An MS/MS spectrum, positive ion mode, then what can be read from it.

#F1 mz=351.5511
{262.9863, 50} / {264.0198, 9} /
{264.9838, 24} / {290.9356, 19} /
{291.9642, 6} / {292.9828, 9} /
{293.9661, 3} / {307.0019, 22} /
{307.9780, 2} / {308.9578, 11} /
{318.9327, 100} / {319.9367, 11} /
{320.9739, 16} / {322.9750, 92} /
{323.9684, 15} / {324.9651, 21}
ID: Likely inorganic or metal-containing ion. Retention time: 8.8 min.

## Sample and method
Organism or sample type: Fungi
Acquired on: amaZon X
Preparation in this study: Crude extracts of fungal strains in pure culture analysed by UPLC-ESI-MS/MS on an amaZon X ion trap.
This injection: method: UPLC-ESI-MS/MS, amaZon X; setting: root endosphere isolate; material: crude extract of pure fungal culture
Title: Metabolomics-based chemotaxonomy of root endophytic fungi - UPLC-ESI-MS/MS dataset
